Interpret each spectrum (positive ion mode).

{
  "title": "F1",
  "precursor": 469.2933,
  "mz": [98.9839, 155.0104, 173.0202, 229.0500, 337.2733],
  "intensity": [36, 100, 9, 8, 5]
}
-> A weak lead: LPG O-16:1, C22H45O8P, [M+H]+. Estimated probability 0.69. Observed at 7.7 min.
Assigned peaks: 98.9839 H4O4P+; 155.0104 C3H8O5P+; 337.2733 C21H37O3+

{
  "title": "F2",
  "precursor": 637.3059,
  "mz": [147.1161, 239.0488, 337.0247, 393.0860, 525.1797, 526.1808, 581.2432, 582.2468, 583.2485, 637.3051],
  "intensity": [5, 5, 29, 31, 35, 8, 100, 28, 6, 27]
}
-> Ion formula probably C33H51O8P2+. Estimated probability 0.58. Observed at 8.5 min.
Candidates for C33H50O8P2 [M+H]+, with the chance of each: CC(C)(C)c1ccc(OP2(=O)OCC3(CO2)COP(=O)(Oc2ccc(C(C)(C)C)cc2C(C)(C)C)OC3)c(C(C)(C)C)c1 47%; none of these 53%
Assigned peaks: 337.0247 C11H15O8P2+; 393.0860 C15H23O8P2+; 525.1797 C25H35O8P2+; 581.2432 C29H43O8P2+; 637.3051 precursor

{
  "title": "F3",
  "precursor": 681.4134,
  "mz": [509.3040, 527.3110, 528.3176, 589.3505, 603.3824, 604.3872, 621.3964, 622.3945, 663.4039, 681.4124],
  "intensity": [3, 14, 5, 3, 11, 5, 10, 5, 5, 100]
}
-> Composition C42H58NaO6+; not identified further. Class: Prenol lipids. Estimated probability 0.98. Observed at 8.6 min.
Assigned peaks: 589.3505 C35H50NaO6+; 604.3872 C40H53NaO3+•; 621.3964 C42H53O4+; 663.4039 C42H56NaO5+; 681.4124 precursor

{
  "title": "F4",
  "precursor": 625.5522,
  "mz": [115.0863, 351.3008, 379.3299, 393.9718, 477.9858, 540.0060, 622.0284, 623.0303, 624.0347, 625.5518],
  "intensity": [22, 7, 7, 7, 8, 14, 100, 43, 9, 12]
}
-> Composition C37H73N2O5+; not identified further. Much of the strong signal is not assigned to this ion. Observed at 8.7 min.

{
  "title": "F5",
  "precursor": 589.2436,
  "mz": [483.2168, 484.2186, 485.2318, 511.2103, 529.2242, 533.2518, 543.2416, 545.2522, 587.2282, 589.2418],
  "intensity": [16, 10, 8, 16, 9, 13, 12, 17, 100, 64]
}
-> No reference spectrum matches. Formula candidates: C26H41N2O11S+ (84% of fragment height). Observed at 8.9 min.

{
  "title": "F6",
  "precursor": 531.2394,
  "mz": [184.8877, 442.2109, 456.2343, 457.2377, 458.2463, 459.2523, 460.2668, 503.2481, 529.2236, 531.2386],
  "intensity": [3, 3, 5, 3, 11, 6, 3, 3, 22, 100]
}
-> Ion formula probably C33H31N4O3+. Observed at 9.3 min.

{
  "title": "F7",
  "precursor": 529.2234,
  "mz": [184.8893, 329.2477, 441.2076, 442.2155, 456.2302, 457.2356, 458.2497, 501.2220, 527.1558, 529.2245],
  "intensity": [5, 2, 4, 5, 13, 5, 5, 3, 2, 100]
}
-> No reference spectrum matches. No confident formula. Observed at 9.4 min.

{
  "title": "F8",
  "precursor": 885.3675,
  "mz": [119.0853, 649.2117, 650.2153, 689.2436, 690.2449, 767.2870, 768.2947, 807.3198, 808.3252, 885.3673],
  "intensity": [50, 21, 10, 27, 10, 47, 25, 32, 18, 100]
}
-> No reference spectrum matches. No confident formula. Neutral losses: C6H6 to 807.3198. Low-mass fragments fit 119.0853 C9H11+. Observed at 9.5 min.

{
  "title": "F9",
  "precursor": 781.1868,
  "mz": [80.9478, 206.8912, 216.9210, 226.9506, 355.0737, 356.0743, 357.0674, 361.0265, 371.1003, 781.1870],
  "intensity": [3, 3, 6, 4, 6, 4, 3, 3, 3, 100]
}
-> Likely siloxane background ion. This scan alone may not settle the call. Estimated probability 0.93. Observed at 10.4 min.

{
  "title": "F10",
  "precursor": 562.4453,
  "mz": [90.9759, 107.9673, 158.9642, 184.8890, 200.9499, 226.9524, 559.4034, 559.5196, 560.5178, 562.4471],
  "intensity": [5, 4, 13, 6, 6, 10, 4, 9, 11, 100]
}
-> Ion formula probably C32H61NNaO5+. Observed at 10.5 min.

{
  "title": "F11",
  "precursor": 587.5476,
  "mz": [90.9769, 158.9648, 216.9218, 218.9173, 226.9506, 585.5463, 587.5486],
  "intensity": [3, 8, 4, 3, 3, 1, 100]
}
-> Likely inorganic or metal-containing ion. Estimated probability 0.80. Observed at 10.8 min.

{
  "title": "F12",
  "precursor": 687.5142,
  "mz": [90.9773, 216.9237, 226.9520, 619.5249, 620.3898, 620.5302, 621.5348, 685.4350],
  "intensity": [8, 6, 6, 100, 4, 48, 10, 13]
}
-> Likely inorganic or metal-containing ion. Estimated probability 0.80. Observed at 11.1 min.

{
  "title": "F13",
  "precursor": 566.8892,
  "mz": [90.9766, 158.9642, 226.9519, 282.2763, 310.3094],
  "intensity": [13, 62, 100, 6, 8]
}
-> Likely inorganic or metal-containing ion. Estimated probability 0.80. Observed at 11.2 min.

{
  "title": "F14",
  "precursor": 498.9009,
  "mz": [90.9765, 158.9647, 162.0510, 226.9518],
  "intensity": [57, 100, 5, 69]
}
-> Likely salt cluster ion: C7H3O10F6Na6+. Estimated probability 0.96. Observed at 11.2 min.

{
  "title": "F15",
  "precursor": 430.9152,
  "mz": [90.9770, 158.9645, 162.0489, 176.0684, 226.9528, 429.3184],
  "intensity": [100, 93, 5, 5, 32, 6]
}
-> Likely salt cluster ion: C6H6O12Na7+. Estimated probability 0.84. Observed at 11.4 min.

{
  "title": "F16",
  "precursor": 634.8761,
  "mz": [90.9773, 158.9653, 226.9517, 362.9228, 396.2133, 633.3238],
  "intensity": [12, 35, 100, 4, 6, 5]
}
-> Likely inorganic or metal-containing ion. Estimated probability 0.80. Observed at 11.5 min.

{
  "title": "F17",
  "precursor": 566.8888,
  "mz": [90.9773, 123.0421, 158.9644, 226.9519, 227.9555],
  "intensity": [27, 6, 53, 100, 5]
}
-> Likely inorganic or metal-containing ion. Estimated probability 0.80. Observed at 11.8 min.

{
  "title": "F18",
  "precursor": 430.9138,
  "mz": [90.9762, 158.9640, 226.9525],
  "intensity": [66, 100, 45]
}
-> Likely salt cluster ion: C6H6O12Na7+. Estimated probability 0.84. Observed at 12.0 min.

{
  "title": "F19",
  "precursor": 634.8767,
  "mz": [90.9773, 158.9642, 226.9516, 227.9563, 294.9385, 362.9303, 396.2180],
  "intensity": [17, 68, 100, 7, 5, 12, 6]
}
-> Likely inorganic or metal-containing ion. Estimated probability 0.80. Observed at 12.0 min.

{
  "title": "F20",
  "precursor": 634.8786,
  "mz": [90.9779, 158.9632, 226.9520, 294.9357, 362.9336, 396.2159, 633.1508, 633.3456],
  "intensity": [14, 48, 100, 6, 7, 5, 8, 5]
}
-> Likely inorganic or metal-containing ion. Estimated probability 0.80. Observed at 12.0 min.

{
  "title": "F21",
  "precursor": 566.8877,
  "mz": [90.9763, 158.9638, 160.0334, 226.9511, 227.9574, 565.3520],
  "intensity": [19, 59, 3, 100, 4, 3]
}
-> Likely inorganic or metal-containing ion. Estimated probability 0.80. Observed at 12.1 min.

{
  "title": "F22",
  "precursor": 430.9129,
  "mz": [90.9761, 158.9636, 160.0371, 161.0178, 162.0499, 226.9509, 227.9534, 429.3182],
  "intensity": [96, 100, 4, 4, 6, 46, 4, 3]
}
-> Likely inorganic or metal-containing ion. Estimated probability 0.80. Observed at 12.2 min.

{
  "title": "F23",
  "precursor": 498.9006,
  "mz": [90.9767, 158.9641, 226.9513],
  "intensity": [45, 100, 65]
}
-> Likely salt cluster ion: C7H3O10F6Na6+. Estimated probability 0.96. Observed at 12.2 min.

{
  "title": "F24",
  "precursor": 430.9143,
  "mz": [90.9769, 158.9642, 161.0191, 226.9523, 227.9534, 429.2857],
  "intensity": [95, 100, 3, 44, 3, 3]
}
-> Likely salt cluster ion: C6H6O12Na7+. Estimated probability 0.84. Observed at 12.2 min.

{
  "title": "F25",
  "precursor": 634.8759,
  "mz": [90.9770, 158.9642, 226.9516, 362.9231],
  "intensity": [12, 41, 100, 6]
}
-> Likely inorganic or metal-containing ion. Estimated probability 0.80. Observed at 12.2 min.

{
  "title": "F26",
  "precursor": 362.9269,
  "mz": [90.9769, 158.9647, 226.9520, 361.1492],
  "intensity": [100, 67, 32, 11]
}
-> Likely inorganic or metal-containing ion. Estimated probability 0.80. Observed at 12.3 min.

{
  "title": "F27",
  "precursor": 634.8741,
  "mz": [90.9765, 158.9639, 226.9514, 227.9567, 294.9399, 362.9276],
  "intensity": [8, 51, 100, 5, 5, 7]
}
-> Likely inorganic or metal-containing ion. Estimated probability 0.80. Observed at 12.3 min.

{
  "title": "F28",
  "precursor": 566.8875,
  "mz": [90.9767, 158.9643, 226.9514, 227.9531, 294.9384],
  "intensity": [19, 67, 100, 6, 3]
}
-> Likely inorganic or metal-containing ion. Estimated probability 0.80. Observed at 12.3 min.

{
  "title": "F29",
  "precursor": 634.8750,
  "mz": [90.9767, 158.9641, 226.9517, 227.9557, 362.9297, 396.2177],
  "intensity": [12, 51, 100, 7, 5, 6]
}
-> Likely inorganic or metal-containing ion. Estimated probability 0.80. Observed at 12.3 min.

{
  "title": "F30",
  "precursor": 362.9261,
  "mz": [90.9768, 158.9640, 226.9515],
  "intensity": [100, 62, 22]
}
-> Likely inorganic or metal-containing ion. Estimated probability 0.80. Observed at 12.4 min.

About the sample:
Organism: Kyphosus
Acquired on: maXis
Study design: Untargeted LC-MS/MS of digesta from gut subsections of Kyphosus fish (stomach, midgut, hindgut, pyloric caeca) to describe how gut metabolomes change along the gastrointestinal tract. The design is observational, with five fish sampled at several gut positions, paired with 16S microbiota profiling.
Method: polar C18, ESI positive, DDA, maXis HD
Material: gut digesta
Gut section: hindgut 2
Extract: 50% MeOH/H2O
Title: Fishgut Samples from Kona June 2019
Repository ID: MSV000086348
